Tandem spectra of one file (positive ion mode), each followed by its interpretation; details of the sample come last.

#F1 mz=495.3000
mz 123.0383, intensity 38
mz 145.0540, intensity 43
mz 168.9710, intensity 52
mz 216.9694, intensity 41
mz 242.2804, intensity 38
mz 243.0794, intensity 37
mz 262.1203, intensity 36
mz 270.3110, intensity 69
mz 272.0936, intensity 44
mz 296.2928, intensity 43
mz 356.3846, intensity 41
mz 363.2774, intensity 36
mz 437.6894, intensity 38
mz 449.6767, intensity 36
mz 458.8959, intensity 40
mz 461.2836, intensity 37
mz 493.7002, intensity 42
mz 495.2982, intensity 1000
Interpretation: Composition C29H45NaO3P+; not identified further. This ion alone may not settle the call. Observed at 588 s.

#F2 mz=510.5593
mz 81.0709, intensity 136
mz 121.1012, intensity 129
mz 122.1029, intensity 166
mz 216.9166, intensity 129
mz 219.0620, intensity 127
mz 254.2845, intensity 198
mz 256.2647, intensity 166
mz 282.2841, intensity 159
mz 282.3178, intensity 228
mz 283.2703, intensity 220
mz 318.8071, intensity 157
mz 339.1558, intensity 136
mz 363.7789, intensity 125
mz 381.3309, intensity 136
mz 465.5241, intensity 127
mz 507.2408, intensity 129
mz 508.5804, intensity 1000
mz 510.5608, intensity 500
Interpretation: Low-mass fragments fit 121.1012 C9H13+, 81.0709 C6H9+. No formula scored well. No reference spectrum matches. Observed at 751 s.

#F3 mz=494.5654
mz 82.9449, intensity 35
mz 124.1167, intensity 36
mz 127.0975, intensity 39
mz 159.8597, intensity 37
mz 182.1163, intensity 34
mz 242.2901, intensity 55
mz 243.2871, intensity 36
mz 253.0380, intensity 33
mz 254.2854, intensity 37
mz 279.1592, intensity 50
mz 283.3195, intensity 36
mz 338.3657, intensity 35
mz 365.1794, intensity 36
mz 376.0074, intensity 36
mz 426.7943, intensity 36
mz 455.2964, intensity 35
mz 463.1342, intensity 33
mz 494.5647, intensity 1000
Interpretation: Ion formula probably C34H72N+. This scan alone may not settle the call. Observed at 631 s.

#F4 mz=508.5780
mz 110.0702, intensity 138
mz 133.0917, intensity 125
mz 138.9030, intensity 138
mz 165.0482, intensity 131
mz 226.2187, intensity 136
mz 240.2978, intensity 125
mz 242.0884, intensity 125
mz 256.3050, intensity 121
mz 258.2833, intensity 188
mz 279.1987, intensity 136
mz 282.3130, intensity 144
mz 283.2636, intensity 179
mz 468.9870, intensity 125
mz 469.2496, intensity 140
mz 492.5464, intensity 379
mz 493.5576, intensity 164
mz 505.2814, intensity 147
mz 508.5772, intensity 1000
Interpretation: No formula scored well. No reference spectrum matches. Observed at 767 s.

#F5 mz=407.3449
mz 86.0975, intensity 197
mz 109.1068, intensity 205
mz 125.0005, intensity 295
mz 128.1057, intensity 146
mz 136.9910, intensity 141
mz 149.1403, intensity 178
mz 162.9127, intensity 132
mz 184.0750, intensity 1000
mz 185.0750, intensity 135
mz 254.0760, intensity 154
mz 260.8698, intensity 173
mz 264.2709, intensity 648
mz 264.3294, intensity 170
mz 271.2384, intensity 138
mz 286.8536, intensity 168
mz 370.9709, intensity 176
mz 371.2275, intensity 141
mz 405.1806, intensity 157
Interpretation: Low-mass fragments fit 149.1403 C5H17N4O+, 86.0975 C5H12N+. No formula scored well. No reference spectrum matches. Observed at 590 s.

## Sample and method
Study organism: Homo sapiens
Acquired on: maXis
Preparation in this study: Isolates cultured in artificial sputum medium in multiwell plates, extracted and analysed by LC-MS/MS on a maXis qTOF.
Medium: artificial sputum medium
Material: culture
Dataset: CF Strains ASM Media
Tags: Cystic Fibrosis, isolates, pathogen
